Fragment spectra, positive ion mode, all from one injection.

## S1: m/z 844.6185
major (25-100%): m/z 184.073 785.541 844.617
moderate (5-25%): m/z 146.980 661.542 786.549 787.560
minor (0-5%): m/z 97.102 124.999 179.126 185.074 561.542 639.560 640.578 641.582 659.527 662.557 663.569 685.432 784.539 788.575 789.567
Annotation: Tentative composition C48H88NNaO7P+. Confidence 0.52. It comes off at 538 s.
Peaks: 844.617: C48H88NNaO7P+ (precursor); 787.560: C45H81NaO7P+; 786.549: C45H80NaO7P+•; 785.541: C45H79NaO7P+; 146.980: C2H5NaO4P+

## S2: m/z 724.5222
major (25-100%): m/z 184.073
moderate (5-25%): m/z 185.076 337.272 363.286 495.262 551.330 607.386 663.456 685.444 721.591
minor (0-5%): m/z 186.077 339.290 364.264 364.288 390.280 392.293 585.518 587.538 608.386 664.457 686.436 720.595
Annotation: Composition C41H75NO7P+; not identified further. Class: Glycerophospholipids. A better scan would help confirm this. Confidence 0.94. It comes off at 540 s.
Peaks: 337.272: C21H37O3+; 184.073: C5H15NO4P+

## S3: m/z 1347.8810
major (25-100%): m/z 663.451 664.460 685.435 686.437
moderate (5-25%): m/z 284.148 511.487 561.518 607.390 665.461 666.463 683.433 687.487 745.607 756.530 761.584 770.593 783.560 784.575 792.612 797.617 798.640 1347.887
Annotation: Tentative composition C84H126NaO8P2+. Another ion of the same compound would help confirm this. Much of the strong signal is not assigned to this ion. It comes off at 541 s.

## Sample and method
Organism: Homo sapiens
Acquired on: maXis
Study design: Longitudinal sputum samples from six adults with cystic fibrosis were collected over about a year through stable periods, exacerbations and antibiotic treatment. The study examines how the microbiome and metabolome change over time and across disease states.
This injection: clinical group: cystic fibrosis; material: sputum; extract: ethyl acetate and methanol; method: Bruker maXis Impact II, C18 reversed-phase LC-MS/MS
Title: Longitudinal CF Sputum Samples
